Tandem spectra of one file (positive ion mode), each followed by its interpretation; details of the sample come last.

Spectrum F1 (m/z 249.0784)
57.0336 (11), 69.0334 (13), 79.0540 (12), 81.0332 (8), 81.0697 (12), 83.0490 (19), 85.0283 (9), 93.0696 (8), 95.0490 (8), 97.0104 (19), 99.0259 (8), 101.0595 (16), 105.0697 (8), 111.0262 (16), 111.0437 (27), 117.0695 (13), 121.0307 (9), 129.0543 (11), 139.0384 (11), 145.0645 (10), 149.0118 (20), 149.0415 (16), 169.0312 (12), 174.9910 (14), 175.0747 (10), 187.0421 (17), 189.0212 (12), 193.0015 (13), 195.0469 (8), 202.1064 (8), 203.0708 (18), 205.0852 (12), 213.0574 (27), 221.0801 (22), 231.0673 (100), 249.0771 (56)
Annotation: Ion formula probably C10H17O5S+. Elutes at 20 s.
Assigned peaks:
  57.0336 = C3H5O+ loss of C7H12O4S
  69.0334 = C4H5O+ loss of C6H12O4S
  79.0540 = C6H7+ loss of C4H10O5S
  81.0332 = C5H5O+ loss of C5H12O4S
  81.0697 = C6H9+ loss of C4H8O5S
  83.0490 = C5H7O+ loss of C5H10O4S
  85.0283 = C4H5O2+ loss of C6H12O3S
  93.0696 = C7H9+ loss of C3H8O5S
  95.0490 = C6H7O+ loss of C4H10O4S
  97.0104 = C5H5S+ loss of C5H12O5
  99.0259 = C5H7S+ loss of C5H10O5
  101.0595 = C5H9O2+ loss of C5H8O3S
  105.0697 = C8H9+ loss of C2H8O5S
  111.0262 = C6H7S+ loss of C4H10O5
  111.0437 = C6H7O2+ loss of C4H10O3S
  117.0695 = C9H9+ loss of CH8O5S
  121.0307 = C4H9O2S+ loss of C6H8O3
  129.0543 = C6H9O3+ loss of C4H8O2S
  139.0384 = C7H7O3+ loss of C3H10O2S
  145.0645 = C10H9O+ loss of H8O4S
  149.0415 = C9H9S+ loss of CH8O5
  169.0312 = C8H9O2S+ loss of C2H8O3
  187.0421 = C8H11O3S+ loss of C2H6O2
  189.0212 = C7H9O4S+ loss of C3H8O
  195.0469 = C10H11O2S+ loss of 3 H2O
  213.0574 = C10H13O3S+ loss of 2 H2O
  231.0673 = C10H15O4S+ loss of H2O
  249.0771 = C10H17O5S+ (precursor)

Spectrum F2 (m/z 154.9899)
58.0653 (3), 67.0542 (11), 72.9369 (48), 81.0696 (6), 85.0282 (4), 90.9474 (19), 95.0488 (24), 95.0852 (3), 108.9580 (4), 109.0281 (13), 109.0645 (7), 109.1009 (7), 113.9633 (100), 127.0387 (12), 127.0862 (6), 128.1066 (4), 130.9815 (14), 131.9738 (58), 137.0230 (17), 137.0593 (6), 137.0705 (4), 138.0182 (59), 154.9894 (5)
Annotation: Probably not a sample metabolite as such: iron adduct ion, FeC4H7N2O+. Elutes at 33 s.

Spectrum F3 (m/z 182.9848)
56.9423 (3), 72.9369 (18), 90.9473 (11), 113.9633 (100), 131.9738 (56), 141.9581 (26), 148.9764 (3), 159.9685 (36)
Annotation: Likely inorganic or metal-containing ion. Elutes at 14 s.

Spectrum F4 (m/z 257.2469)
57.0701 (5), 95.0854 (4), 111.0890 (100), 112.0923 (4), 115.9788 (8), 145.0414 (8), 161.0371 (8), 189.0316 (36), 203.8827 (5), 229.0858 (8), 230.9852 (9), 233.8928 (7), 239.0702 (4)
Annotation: Ion formula probably C16H33O2+. Much of the strong signal is not assigned to this ion. Elutes at 14 s.

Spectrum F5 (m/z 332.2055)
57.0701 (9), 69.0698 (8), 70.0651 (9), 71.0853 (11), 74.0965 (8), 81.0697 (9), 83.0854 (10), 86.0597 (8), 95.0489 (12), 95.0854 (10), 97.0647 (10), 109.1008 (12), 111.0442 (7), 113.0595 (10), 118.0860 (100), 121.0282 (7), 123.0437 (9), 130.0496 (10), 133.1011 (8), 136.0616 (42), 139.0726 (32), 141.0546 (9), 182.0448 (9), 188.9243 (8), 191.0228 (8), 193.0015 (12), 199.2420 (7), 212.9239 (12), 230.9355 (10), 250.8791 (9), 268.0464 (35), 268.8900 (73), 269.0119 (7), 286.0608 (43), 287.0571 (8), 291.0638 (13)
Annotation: Ion formula probably C16H30NO6+. This scan alone may not settle the call. Elutes at 20 s.

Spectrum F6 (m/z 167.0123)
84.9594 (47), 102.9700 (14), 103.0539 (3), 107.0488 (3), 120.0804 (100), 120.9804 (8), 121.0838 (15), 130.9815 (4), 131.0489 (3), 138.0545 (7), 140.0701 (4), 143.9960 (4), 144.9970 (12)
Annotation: Probably not a sample metabolite as such: calcium adduct ion, CaC5H7N2O2+. This scan alone may not settle the call. Elutes at 27 s.

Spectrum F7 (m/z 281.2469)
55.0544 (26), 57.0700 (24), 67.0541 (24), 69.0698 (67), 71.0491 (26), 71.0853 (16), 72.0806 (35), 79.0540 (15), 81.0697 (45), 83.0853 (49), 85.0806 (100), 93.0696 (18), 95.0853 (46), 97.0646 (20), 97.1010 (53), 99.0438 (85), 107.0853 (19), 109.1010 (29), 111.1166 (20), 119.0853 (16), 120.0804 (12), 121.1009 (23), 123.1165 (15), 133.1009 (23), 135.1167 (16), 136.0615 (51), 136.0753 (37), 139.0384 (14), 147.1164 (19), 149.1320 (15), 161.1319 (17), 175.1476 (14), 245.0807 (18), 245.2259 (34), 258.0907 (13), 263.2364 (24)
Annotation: Mass differences fit H2O to 263.2364, 2 H2O to 245.2259. Small ions: 149.1320 C11H17+, 135.1167 C10H15+, 123.1165 C9H15+, 111.1166 C8H15+, 109.1010 C8H13+, 107.0853 C8H11+, 99.0438 C5H7O2+, 97.1010 C7H13+, 97.0646 C6H9O+, 95.0853 C7H11+, 93.0696 C7H9+, 83.0853 C6H11+, 81.0697 C6H9+, 79.0540 C6H7+, 72.0806 C4H10N+, 71.0853 C5H11+, 71.0491 C4H7O+, 69.0698 C5H9+, 67.0541 C5H7+, 57.0700 C4H9+, 55.0544 C4H7+. Elutes at 32 s.

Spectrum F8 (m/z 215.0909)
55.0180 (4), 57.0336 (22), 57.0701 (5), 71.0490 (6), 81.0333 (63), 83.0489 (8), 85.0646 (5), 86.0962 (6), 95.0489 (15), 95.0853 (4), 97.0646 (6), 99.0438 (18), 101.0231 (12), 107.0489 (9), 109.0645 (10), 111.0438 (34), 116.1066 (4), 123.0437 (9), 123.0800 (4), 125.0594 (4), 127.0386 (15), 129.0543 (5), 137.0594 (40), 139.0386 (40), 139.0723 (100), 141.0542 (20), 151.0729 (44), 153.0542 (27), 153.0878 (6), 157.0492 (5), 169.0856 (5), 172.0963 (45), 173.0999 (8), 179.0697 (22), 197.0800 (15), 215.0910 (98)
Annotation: C10H15O5+; most likely C10H14O5 as [M+H]+. No structure assigned. Elutes at 35 s.
Assigned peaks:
  57.0336 = C3H5O+ loss of C7H10O4
  57.0701 = C4H9+ loss of C6H6O5
  71.0490 = C4H7O+ loss of C6H8O4
  81.0333 = C5H5O+ loss of C5H10O4
  83.0489 = C5H7O+ loss of C5H8O4
  85.0646 = C5H9O+ loss of C5H6O4
  95.0489 = C6H7O+ loss of C4H8O4
  97.0646 = C6H9O+ loss of C4H6O4
  99.0438 = C5H7O2+ loss of C5H8O3
  101.0231 = C4H5O3+ loss of C6H10O2
  107.0489 = C7H7O+ loss of C3H8O4
  109.0645 = C7H9O+ loss of C3H6O4
  111.0438 = C6H7O2+ loss of C4H8O3
  123.0437 = C7H7O2+ loss of C3H8O3
  123.0800 = C8H11O+ loss of C2H4O4
  127.0386 = C6H7O3+ loss of C4H8O2
  129.0543 = C6H9O3+ loss of C4H6O2
  137.0594 = C8H9O2+ loss of C2H6O3
  139.0386 = C7H7O3+ loss of C3H8O2
  141.0542 = C7H9O3+ loss of C3H6O2
  153.0542 = C8H9O3+ loss of C2H6O2
  157.0492 = C7H9O4+ loss of C3H6O
  169.0856 = C9H13O3+ loss of CH2O2
  179.0697 = C10H11O3+ loss of 2 H2O
  197.0800 = C10H13O4+ loss of H2O
  215.0910 = C10H15O5+ (precursor)

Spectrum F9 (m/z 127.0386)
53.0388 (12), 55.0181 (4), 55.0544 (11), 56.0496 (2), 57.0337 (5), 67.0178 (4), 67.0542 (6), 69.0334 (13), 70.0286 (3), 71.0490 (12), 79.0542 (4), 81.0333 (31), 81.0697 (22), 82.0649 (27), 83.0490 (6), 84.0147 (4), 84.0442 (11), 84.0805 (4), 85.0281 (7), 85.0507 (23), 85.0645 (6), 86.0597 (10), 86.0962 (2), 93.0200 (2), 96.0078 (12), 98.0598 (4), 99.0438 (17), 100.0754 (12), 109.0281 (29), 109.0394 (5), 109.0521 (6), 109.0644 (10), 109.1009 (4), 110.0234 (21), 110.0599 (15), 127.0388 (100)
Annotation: Mass differences fit H2O to 109.0281, CO to 99.0438, CH2O2 to 81.0333, C2H2O3 to 53.0388. Small ions: 109.0281 C6H5O2+, 99.0438 C5H7O2+, 96.0078 C4H2NO2+, 85.0281 C4H5O2+, 83.0490 C5H7O+, 81.0333 C5H5O+, 79.0542 C6H7+, 71.0490 C4H7O+, 70.0286 C3H4NO+, 69.0334 C4H5O+, 67.0542 C5H7+, 67.0178 C4H3O+, 57.0337 C3H5O+, 55.0544 C4H7+, 55.0181 C3H3O+, 53.0388 C4H5+. Elutes at 23 s.

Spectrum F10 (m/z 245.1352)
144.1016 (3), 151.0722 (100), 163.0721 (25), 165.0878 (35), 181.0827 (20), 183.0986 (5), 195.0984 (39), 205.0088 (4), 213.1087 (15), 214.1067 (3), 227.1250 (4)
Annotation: Ion formula probably C8H17N6O3+. This scan alone may not settle the call. Elutes at 33 s.
Assigned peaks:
  163.0721 = C6H7N6+ loss of C2H10O3
  165.0878 = C6H9N6+ loss of C2H8O3
  181.0827 = C6H9N6O+ loss of C2H8O2
  183.0986 = C6H11N6O+ loss of C2H6O2
  195.0984 = C7H11N6O+ loss of CH6O2
  213.1087 = C7H13N6O2+ loss of CH4O
Candidates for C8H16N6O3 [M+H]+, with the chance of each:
  21% COCNc1nc(NCO)nc(NCOC)n1
  10% COCN(COC)c1nc(N)nc(NCO)n1
  69% something else

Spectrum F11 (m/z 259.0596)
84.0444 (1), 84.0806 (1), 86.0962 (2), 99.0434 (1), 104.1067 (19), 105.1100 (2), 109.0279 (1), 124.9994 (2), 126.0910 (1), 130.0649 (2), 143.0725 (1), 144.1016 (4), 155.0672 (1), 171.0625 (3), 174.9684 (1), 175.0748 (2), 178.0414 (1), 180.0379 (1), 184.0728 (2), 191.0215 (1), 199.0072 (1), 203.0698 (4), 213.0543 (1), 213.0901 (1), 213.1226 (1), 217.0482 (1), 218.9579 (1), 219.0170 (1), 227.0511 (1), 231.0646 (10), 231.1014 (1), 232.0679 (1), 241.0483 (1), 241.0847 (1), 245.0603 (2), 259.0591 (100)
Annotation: Composition C14H11O5+; not identified further. This scan alone may not settle the call. Elutes at 19 s.

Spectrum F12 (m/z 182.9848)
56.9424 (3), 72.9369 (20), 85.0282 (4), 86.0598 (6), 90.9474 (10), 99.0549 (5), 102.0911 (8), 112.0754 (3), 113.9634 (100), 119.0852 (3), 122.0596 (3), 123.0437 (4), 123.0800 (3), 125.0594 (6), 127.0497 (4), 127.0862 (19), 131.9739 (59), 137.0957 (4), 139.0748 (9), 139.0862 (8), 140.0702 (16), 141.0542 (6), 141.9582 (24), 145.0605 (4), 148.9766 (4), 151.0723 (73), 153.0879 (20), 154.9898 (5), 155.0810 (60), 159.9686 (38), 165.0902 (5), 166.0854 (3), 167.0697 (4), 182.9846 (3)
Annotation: Probably not a sample metabolite as such: iron adduct ion, FeC5H7N2O2+. This scan alone may not settle the call. Elutes at 34 s.

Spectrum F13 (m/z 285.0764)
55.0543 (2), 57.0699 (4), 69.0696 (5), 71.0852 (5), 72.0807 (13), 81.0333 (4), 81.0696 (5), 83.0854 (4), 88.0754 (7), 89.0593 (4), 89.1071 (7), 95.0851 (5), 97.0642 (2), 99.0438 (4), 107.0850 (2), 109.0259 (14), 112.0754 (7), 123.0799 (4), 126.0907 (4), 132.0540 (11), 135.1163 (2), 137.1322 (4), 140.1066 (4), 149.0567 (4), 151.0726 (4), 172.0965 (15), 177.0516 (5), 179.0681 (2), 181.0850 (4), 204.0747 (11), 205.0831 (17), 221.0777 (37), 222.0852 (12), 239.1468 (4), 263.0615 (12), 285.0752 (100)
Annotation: Small ions: 126.0907 C7H12NO+, 112.0754 C6H10NO+, 99.0438 C5H7O2+, 97.0642 C6H9O+, 89.1071 C4H13N2+, 89.0593 C4H9O2+, 88.0754 C4H10NO+, 83.0854 C6H11+, 81.0696 C6H9+, 81.0333 C5H5O+, 72.0807 C4H10N+, 71.0852 C5H11+, 69.0696 C5H9+, 57.0699 C4H9+, 55.0543 C4H7+. Elutes at 36 s.

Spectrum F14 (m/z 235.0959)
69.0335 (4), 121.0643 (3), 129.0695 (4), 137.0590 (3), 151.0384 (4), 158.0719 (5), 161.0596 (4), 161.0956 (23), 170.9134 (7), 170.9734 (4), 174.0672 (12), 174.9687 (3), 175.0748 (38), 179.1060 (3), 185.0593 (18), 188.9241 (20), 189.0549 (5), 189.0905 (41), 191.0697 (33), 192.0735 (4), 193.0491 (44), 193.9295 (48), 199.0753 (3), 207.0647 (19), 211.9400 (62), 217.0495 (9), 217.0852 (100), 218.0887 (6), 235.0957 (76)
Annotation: C13H15O4+; most likely C13H14O4 as [M+H]+. No structure assigned. Elutes at 19 s.
Assigned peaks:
  129.0695 = C10H9+ loss of C3H6O4
  151.0384 = C8H7O3+ loss of C5H8O
  161.0956 = C11H13O+ loss of C2H2O3
  174.0672 = C11H10O2+•
  175.0748 = C11H11O2+ loss of C2H4O2
  185.0593 = C12H9O2+ loss of CH6O2
  189.0549 = C11H9O3+ loss of C2H6O
  189.0905 = C12H13O2+ loss of CH2O2
  191.0697 = C11H11O3+ loss of C2H4O
  193.0491 = C10H9O4+ loss of C3H6
  207.0647 = C11H11O4+ loss of C2H4
  217.0852 = C13H13O3+ loss of H2O
  235.0957 = C13H15O4+ (precursor)

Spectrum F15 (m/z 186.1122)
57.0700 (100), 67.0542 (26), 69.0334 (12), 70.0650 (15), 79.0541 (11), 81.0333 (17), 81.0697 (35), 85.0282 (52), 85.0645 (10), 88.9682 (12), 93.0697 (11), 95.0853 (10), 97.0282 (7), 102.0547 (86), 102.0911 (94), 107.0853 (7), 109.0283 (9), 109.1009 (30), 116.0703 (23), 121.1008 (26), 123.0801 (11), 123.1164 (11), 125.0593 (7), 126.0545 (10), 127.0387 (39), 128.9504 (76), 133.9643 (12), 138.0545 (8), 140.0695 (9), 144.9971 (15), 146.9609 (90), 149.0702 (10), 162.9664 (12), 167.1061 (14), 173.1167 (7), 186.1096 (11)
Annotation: C9H16NO3+; most likely C9H15NO3 as [M+H]+. No structure assigned. Elutes at 19 s.
Assigned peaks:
  57.0700 = C4H9+ loss of C5H7NO3
  67.0542 = C5H7+ loss of C4H9NO3
  69.0334 = C4H5O+ loss of C5H11NO2
  70.0650 = C4H8N+ loss of C5H8O3
  79.0541 = C6H7+ loss of C3H9NO3
  81.0333 = C5H5O+ loss of C4H11NO2
  81.0697 = C6H9+ loss of C3H7NO3
  85.0282 = C4H5O2+ loss of C5H11NO
  85.0645 = C5H9O+ loss of C4H7NO2
  93.0697 = C7H9+ loss of C2H7NO3
  95.0853 = C7H11+ loss of C2H5NO3
  97.0282 = C5H5O2+ loss of C4H11NO
  102.0547 = C4H8NO2+ loss of C5H8O
  102.0911 = C5H12NO+ loss of C4H4O2
  107.0853 = C8H11+ loss of CH5NO3
  109.0283 = C6H5O2+ loss of C3H11NO
  109.1009 = C8H13+ loss of CH3NO3
  116.0703 = C5H10NO2+ loss of C4H6O
  123.0801 = C8H11O+ loss of CH5NO2
  125.0593 = C7H9O2+ loss of C2H7NO
  126.0545 = C6H8NO2+ loss of C3H8O
  127.0387 = C6H7O3+ loss of C3H9N
  138.0545 = C7H8NO2+ loss of C2H8O
  140.0695 = C7H10NO2+ loss of C2H6O
Candidates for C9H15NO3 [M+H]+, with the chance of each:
  7% CC(=O)CC(=O)NC(=O)CC(C)C (in silico)
  6% 2-methyl-N-(3-oxobutanoyl)butanamide, CCC(C)C(=O)NC(=O)CC(C)=O
  4% N-(3-oxobutanoyl)pentanamide, CCCCC(=O)NC(=O)CC(C)=O
  83% something else

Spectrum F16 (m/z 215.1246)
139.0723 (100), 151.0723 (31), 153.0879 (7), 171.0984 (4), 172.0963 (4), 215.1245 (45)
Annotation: [M+H]+ of C7H14N6O2; best candidate, uncertain: 2-N,4-N-bis(methoxymethyl)-1,3,5-triazine-2,4,6-triamine, COCNc1nc(N)nc(NCOC)n1. Likely class: Triazines. Elutes at 33 s.
Candidates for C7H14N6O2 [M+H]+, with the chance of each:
  66% 2-N,4-N-bis(methoxymethyl)-1,3,5-triazine-2,4,6-triamine, COCNc1nc(N)nc(NCOC)n1
  10% 2-N,2-N-bis(methoxymethyl)-1,3,5-triazine-2,4,6-triamine, COCN(COC)c1nc(N)nc(N)n1
  24% something else

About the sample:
Sample origin: Alternaria
MS platform: Q Exactive
Sample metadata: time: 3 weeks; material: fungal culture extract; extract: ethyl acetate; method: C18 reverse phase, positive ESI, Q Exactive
Project: Chemical and Genetic Fungal Diversity
